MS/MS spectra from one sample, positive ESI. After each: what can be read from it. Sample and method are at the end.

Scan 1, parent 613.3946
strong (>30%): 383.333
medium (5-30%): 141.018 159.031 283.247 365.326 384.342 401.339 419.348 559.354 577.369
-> Ion formula probably C33H57O10+. Class: Steroids and steroid derivatives. Confidence 0.52. Retention time: 4.8 min.
Peak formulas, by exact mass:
- 577.369 = C33H53O8+ loss of 2 H2O
- 559.354 = C29H51O10+ loss of C4H6
- 419.348 = C27H47O3+
- 401.339 = C27H45O2+
- 383.333 = C27H43O+
- 159.031 = C6H7O5+
- 141.018 = C6H5O4+

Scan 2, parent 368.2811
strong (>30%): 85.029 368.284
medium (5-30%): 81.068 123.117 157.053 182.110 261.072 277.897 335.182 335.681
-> Ion formula probably C21H38NO4+. Retention time: 4.9 min.

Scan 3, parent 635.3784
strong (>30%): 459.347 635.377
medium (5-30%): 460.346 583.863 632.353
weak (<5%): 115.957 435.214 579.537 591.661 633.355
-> C33H56NaO10+; most likely C33H56O10 as [M+Na]+. No structure assigned. A better scan would help confirm this. Confidence 0.72. Retention time: 4.8 min.

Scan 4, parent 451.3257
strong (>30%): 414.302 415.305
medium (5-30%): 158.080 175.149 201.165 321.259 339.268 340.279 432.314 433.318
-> [M+H]+ of C26H43NO5; probably Glycoursodeoxycholic acid, CC(CCC(=O)NCC(=O)O)C1CCC2C3C(O)CC4CC(O)CCC4(C)C3CCC12C or a near isomer. Class: Steroids and steroid derivatives. The selected precursor is its M+1 isotope peak. Confidence 0.82. Retention time: 4.6 min.

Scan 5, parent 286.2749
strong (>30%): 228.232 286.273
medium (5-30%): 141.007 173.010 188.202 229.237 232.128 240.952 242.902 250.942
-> Ion formula probably C17H36NO2+. Retention time: 4.4 min.

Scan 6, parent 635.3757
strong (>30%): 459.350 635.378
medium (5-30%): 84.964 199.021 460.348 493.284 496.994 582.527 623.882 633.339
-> Ion formula probably C33H56NaO10+. A better scan would help confirm this. Retention time: 4.8 min.

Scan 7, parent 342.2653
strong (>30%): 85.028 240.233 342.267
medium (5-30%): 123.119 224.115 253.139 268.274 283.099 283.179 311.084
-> Ion formula probably C19H36NO4+. Class: Fatty Acyls. Confidence 0.70. Retention time: 4.6 min.
Peak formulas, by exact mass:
- 342.267 = C19H36NO4+ (precursor)
- 240.233 = C15H30NO+
- 85.028 = C4H5O2+

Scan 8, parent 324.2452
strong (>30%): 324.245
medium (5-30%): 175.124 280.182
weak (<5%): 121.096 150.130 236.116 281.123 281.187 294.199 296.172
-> [M+H]+ of C21H29N3, probably 4-[4-(diethylamino)benzenecarboximidoyl]-N,N-diethylaniline, CCN(CC)c1ccc(C(=N)c2ccc(N(CC)CC)cc2)cc1. Confidence 0.73. Retention time: 4.8 min.
Peak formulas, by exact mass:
- 324.245 = C21H30N3+ (precursor)
- 294.199 = C19H24N3+ loss of C2H6
- 280.182 = C18H22N3+ loss of C3H8
- 175.124 = C11H15N2+ (piece *C(=N)c1ccc(N(CC)CC)cc1)
- 150.130 = C10H16N+ (piece *c1ccc(N(CC)CC)cc1)
Chance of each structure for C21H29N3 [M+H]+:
- 73% 4-[4-(diethylamino)benzenecarboximidoyl]-N,N-diethylaniline, CCN(CC)c1ccc(C(=N)c2ccc(N(CC)CC)cc2)cc1
- 27% something else

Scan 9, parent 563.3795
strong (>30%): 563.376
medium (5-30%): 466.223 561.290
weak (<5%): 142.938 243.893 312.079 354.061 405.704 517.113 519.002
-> Ion formula probably C27H56NaO10+. This ion alone may not settle the call. Retention time: 4.6 min.

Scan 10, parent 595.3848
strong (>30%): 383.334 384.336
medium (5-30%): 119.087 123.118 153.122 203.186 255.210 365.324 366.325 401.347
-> Ion formula probably C33H55O9+. Class: Steroids and steroid derivatives. Confidence 0.67. Retention time: 4.8 min.
Peak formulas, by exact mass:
- 401.347 = C27H45O2+
- 383.334 = C27H43O+
- 365.324 = C27H41+
- 255.210 = C19H27+
- 123.118 = C9H15+
- 119.087 = C9H11+
Chance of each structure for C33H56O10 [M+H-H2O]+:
- 20% cholestane-3,7,12,25-tetrol-3-glucuronide, CC(CCCC(C)(C)O)C1CCC2C3C(O)CC4CC(OC5OC(C(=O)O)C(O)C(O)C5O)CCC4(C)C3CC(O)C12C
- 80% something else

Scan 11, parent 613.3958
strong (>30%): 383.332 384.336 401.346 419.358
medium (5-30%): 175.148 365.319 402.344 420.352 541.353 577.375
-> C33H57O10+; most likely C33H56O10 as [M+H]+. No structure assigned. Class: Steroids and steroid derivatives. Confidence 0.72. Retention time: 4.6 min.
Peak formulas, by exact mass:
- 577.375 = C33H53O8+ loss of 2 H2O
- 541.353 = C33H49O6+ loss of H8O4
- 419.358 = C27H47O3+
- 401.346 = C27H45O2+
- 383.332 = C27H43O+
- 175.148 = C13H19+

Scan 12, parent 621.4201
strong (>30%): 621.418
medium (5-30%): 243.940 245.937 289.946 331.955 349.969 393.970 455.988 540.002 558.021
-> The ion is C30H62NaO11+. This ion alone may not settle the call. Retention time: 4.8 min.

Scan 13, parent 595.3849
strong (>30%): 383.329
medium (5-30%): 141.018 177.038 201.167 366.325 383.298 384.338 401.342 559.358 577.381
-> Ion formula probably C33H55O9+. Class: Steroids and steroid derivatives. Confidence 0.75. Retention time: 4.8 min.
Peak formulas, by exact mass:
- 577.381 = C33H53O8+ loss of H2O
- 401.342 = C27H45O2+
- 383.329 = C27H43O+
- 383.298 = C26H39O2+
- 201.167 = C15H21+
- 141.018 = C6H5O4+

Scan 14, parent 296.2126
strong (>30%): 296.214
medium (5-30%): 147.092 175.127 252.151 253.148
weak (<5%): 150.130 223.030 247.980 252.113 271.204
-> Low-mass fragments fit 150.130 C10H16N+. Ranked ion formulas (unconfirmed): C19H26N3+ (score 0.14, explains 35%). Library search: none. Retention time: 4.3 min.

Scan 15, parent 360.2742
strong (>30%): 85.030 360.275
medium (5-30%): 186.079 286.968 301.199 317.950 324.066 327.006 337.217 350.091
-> Mass differences fit C3H9N to 301.199. Low-mass fragments fit 85.030 C4H5O2+. No formula scored well. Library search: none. Retention time: 4.4 min.

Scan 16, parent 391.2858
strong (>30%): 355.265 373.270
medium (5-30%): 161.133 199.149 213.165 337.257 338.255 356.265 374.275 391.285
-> [M+H]+ of C24H38O4; a weak lead is 3a,7k-chenodeoxy-cholic-acid, CC(CCC(=O)O)C1CCC2C3C(=O)CC4CC(O)CCC4(C)C3CCC12C or something close to it. Class: Steroids and steroid derivatives. Confidence 0.64. Retention time: 4.9 min.
Peak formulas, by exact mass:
- 391.285 = C24H39O4+ (precursor)
- 355.265 = C24H35O2+ loss of 2 H2O
- 337.257 = C24H33O+ loss of 3 H2O
- 213.165 = C16H21+
- 199.149 = C15H19+
- 161.133 = C12H17+
Chance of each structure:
- 29% 3a,7k-chenodeoxy-cholic-acid, CC(CCC(=O)O)C1CCC2C3C(=O)CC4CC(O)CCC4(C)C3CCC12C as [M+H]+
- 9% 3beta-Hydroxy-11-oxo-5beta-cholan-24-oic Acid, CC(CCC(=O)O)C1CCC2C3CCC4CC(O)CCC4(C)C3C(=O)CC12C as [M+H]+
- 8% CC(CCC(=O)O)C1CCC2C3CC(=O)C4CC(O)CCC4(C)C3CCC12C as [M+H]+
- 5% 6a,12a-Dihydroxylithocholic acid, CC(CCC(=O)O)C1CCC2C3CC(O)C4CC(O)CCC4(C)C3CC(O)C12C as [M+H-H2O]+
- 3% CC(CCC(=O)O)C1CCC2C3CCC4CCCCC4(C)C3C(=O)C(O)C12C as [M+H]+
- 46% something else

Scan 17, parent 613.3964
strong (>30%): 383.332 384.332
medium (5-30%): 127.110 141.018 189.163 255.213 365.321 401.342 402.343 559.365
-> [M+H]+ of C33H56O10; a weak lead is cholestane-3,7,12,25-tetrol-3-glucuronide, CC(CCCC(C)(C)O)C1CCC2C3C(O)CC4CC(OC5OC(C(=O)O)C(O)C(O)C5O)CCC4(C)C3CC(O)C12C or something close to it. Class: Steroids and steroid derivatives. Confidence 0.51. Retention time: 4.6 min.
Peak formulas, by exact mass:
- 559.365 = C33H51O7+ loss of 3 H2O
- 401.342 = C27H45O2+
- 383.332 = C27H43O+
- 255.213 = C19H27+
- 189.163 = C14H21+
- 141.018 = C6H5O4+
Chance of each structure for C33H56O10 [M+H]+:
- 19% cholestane-3,7,12,25-tetrol-3-glucuronide, CC(CCCC(C)(C)O)C1CCC2C3C(O)CC4CC(OC5OC(C(=O)O)C(O)C(O)C5O)CCC4(C)C3CC(O)C12C
- 81% something else

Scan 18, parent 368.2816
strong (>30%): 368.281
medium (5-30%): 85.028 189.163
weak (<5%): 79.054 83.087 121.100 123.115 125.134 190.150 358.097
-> Ion formula probably C21H38NO4+. Class: Fatty Acyls. Confidence 0.80. Retention time: 4.9 min.
Peak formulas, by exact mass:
- 368.281 = C21H38NO4+ (precursor)
- 189.163 = C14H21+
- 125.134 = C9H17+
- 121.100 = C9H13+
- 85.028 = C4H5O2+
- 83.087 = C6H11+
- 79.054 = C6H7+

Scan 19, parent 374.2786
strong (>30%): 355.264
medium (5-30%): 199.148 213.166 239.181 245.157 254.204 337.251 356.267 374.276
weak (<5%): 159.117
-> Ranked ion formulas (unconfirmed): C22H36N3O2+ (score 0.62, explains 92%); C20H37N3NaO2+ (score 0.09, explains 84%). Top candidate: [M+H]+ of C22H35N3O2. Assuming C22H36N3O2+: fragment formulas: 245.157 C16H21O2+, 239.181 C18H23+, 213.166 C16H21+, 199.148 C15H19+, 159.117 C12H15+. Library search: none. Retention time: 4.6 min.

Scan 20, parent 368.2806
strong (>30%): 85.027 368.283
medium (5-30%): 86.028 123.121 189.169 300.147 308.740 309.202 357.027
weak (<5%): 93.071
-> Ion formula probably C21H38NO4+. Retention time: 4.9 min.

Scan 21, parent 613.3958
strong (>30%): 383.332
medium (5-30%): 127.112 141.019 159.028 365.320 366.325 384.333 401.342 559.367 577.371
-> [M+H]+ of C33H56O10; a weak lead is cholestane-3,7,12,25-tetrol-3-glucuronide, CC(CCCC(C)(C)O)C1CCC2C3C(O)CC4CC(OC5OC(C(=O)O)C(O)C(O)C5O)CCC4(C)C3CC(O)C12C or something close to it. Class: Steroids and steroid derivatives. Confidence 0.51. Retention time: 4.8 min.
Peak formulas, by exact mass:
- 577.371 = C33H53O8+ loss of 2 H2O
- 559.367 = C33H51O7+ loss of 3 H2O
- 401.342 = C27H45O2+
- 383.332 = C27H43O+
- 159.028 = C6H7O5+
- 141.019 = C6H5O4+
- 127.112 = C8H15O+
Chance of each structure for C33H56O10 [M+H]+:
- 20% cholestane-3,7,12,25-tetrol-3-glucuronide, CC(CCCC(C)(C)O)C1CCC2C3C(O)CC4CC(OC5OC(C(=O)O)C(O)C(O)C5O)CCC4(C)C3CC(O)C12C
- 80% something else

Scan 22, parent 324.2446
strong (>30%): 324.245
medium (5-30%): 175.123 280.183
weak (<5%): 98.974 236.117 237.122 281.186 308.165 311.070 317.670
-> [M+H]+ of C21H29N3, probably 4-[4-(diethylamino)benzenecarboximidoyl]-N,N-diethylaniline, CCN(CC)c1ccc(C(=N)c2ccc(N(CC)CC)cc2)cc1. Confidence 0.73. Retention time: 4.8 min.
Peak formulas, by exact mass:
- 324.245 = C21H30N3+ (precursor)
- 280.183 = C18H22N3+ loss of C3H8
- 175.123 = C11H15N2+ (piece *C(=N)c1ccc(N(CC)CC)cc1)
Chance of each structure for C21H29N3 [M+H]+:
- 73% 4-[4-(diethylamino)benzenecarboximidoyl]-N,N-diethylaniline, CCN(CC)c1ccc(C(=N)c2ccc(N(CC)CC)cc2)cc1
- 27% something else

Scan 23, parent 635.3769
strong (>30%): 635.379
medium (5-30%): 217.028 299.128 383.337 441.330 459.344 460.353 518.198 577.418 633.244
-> Ion formula probably C33H56NaO10+. A better scan would help confirm this. Retention time: 4.6 min.

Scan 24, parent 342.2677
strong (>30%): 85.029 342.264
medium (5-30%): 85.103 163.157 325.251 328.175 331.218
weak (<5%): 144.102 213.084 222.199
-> The ion is C19H36NO4+. A better scan would help confirm this. Confidence 0.95. Retention time: 4.7 min.
Peak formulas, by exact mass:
- 342.264 = C19H36NO4+ (precursor)
- 144.102 = C7H14NO2+
- 85.103 = C6H13+
- 85.029 = C4H5O2+

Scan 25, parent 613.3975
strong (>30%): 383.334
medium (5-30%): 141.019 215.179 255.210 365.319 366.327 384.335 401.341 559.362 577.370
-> [M+H]+ of C33H56O10; a weak lead is cholestane-3,7,12,25-tetrol-3-glucuronide, CC(CCCC(C)(C)O)C1CCC2C3C(O)CC4CC(OC5OC(C(=O)O)C(O)C(O)C5O)CCC4(C)C3CC(O)C12C or something close to it. Class: Steroids and steroid derivatives. Confidence 0.51. Retention time: 4.8 min.
Peak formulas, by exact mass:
- 577.370 = C33H53O8+ loss of 2 H2O
- 559.362 = C33H51O7+ loss of 3 H2O
- 401.341 = C27H45O2+
- 383.334 = C27H43O+
- 255.210 = C19H27+
- 215.179 = C16H23+
- 141.019 = C6H5O4+
Chance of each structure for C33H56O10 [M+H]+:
- 19% cholestane-3,7,12,25-tetrol-3-glucuronide, CC(CCCC(C)(C)O)C1CCC2C3C(O)CC4CC(OC5OC(C(=O)O)C(O)C(O)C5O)CCC4(C)C3CC(O)C12C
- 81% something else

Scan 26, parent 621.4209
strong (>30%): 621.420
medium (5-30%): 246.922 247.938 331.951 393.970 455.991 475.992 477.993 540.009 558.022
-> The ion is C30H62NaO11+. This ion alone may not settle the call. Retention time: 4.9 min.

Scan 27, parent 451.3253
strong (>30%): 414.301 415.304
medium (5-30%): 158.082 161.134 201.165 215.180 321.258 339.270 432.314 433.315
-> [M+H]+ of C26H43NO5: Glycoursodeoxycholic acid, CC(CCC(=O)NCC(=O)O)C1CCC2C3C(O)CC4CC(O)CCC4(C)C3CCC12C, or an isomer much like it. Class: Steroids and steroid derivatives. The selected precursor is its M+1 isotope peak. Confidence 0.92. Retention time: 4.7 min.

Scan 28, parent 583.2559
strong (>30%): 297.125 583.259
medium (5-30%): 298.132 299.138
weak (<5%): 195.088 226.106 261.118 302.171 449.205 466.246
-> Ion formula probably C33H35N4O6+. Confidence 0.52. Retention time: 4.6 min.
Peak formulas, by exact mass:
- 583.259 = C33H35N4O6+ (precursor)
- 466.246 = C30H32N3O2+
- 449.205 = C26H29N2O5+
- 302.171 = C13H24N3O5+
- 261.118 = C9H17N4O5+
Chance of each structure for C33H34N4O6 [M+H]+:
- 34% C=CC1=C(C)C(=O)NC1=Cc1[nH]c(Cc2[nH]c3c(c2CCC(=O)O)C(C)C2=C(C=C)C(=O)NC2=C3)c(CCC(=O)O)c1C
- 66% something else

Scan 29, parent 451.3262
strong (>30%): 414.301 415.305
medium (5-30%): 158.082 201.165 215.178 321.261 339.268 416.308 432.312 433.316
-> [M+H]+ of C26H43NO5; probably Glycoursodeoxycholic acid, CC(CCC(=O)NCC(=O)O)C1CCC2C3C(O)CC4CC(O)CCC4(C)C3CCC12C or a near isomer. Class: Steroids and steroid derivatives. The selected precursor is its M+1 isotope peak. Confidence 0.90. Retention time: 4.7 min.

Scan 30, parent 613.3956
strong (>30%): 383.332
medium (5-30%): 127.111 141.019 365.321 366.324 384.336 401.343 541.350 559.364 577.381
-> [M+H]+ of C33H56O10; a weak lead is cholestane-3,7,12,25-tetrol-3-glucuronide, CC(CCCC(C)(C)O)C1CCC2C3C(O)CC4CC(OC5OC(C(=O)O)C(O)C(O)C5O)CCC4(C)C3CC(O)C12C or something close to it. Class: Steroids and steroid derivatives. Confidence 0.51. Retention time: 4.8 min.
Peak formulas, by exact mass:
- 577.381 = C33H53O8+ loss of 2 H2O
- 559.364 = C33H51O7+ loss of 3 H2O
- 541.350 = C33H49O6+ loss of H8O4
- 401.343 = C27H45O2+
- 383.332 = C27H43O+
- 141.019 = C6H5O4+
- 127.111 = C8H15O+
Chance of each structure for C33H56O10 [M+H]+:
- 20% cholestane-3,7,12,25-tetrol-3-glucuronide, CC(CCCC(C)(C)O)C1CCC2C3C(O)CC4CC(OC5OC(C(=O)O)C(O)C(O)C5O)CCC4(C)C3CC(O)C12C
- 80% something else

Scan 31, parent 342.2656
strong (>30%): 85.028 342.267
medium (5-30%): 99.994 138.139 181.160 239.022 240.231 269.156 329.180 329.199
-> The ion is C19H36NO4+. A better scan would help confirm this. Confidence 0.94. Retention time: 4.7 min.
Peak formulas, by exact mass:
- 342.267 = C19H36NO4+ (precursor)
- 240.231 = C15H30NO+
- 181.160 = C12H21O+
- 85.028 = C4H5O2+

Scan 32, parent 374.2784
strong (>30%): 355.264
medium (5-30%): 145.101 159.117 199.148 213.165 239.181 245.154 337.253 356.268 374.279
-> Ranked ion formulas (unconfirmed): C22H36N3O2+ (score 0.60, explains 97%). Top candidate: [M+H]+ of C22H35N3O2. Assuming C22H36N3O2+: main product ions: 245.154 C16H21O2+, 239.181 C18H23+, 213.165 C16H21+, 199.148 C15H19+, 159.117 C12H15+, 145.101 C11H13+. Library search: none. Retention time: 4.5 min.

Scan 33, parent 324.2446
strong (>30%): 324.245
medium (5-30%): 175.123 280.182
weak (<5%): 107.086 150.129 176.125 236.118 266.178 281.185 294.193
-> [M+H]+ of C21H29N3, probably 4-[4-(diethylamino)benzenecarboximidoyl]-N,N-diethylaniline, CCN(CC)c1ccc(C(=N)c2ccc(N(CC)CC)cc2)cc1. Confidence 0.73. Retention time: 4.9 min.
Peak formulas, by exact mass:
- 324.245 = C21H30N3+ (precursor)
- 280.182 = C18H22N3+ loss of C3H8
- 175.123 = C11H15N2+ (piece *C(=N)c1ccc(N(CC)CC)cc1)
- 150.129 = C10H16N+ (piece *c1ccc(N(CC)CC)cc1)
- 107.086 = C8H11+
Chance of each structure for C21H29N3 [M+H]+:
- 73% 4-[4-(diethylamino)benzenecarboximidoyl]-N,N-diethylaniline, CCN(CC)c1ccc(C(=N)c2ccc(N(CC)CC)cc2)cc1
- 27% something else

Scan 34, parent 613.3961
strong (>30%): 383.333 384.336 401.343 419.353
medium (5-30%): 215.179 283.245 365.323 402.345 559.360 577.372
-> C33H57O10+; most likely C33H56O10 as [M+H]+. No structure assigned. Class: Steroids and steroid derivatives. Confidence 0.73. Retention time: 4.6 min.
Peak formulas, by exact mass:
- 577.372 = C33H53O8+ loss of 2 H2O
- 559.360 = C33H51O7+ loss of 3 H2O
- 419.353 = C27H47O3+
- 401.343 = C27H45O2+
- 383.333 = C27H43O+
- 283.245 = C21H31+
- 215.179 = C16H23+

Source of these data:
Species: Homo sapiens
Instrument: impact
Preparation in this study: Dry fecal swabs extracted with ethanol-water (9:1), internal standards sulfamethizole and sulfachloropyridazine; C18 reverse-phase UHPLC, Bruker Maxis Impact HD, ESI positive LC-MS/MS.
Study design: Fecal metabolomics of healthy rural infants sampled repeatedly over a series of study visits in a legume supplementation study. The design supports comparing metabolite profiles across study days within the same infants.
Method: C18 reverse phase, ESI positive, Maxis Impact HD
Extract: ethanol-water (9:1)
Time: day 12
Clinical group: healthy
Material: feces
Title: Malawi Legume Study
Tags: Stool, metabolomics
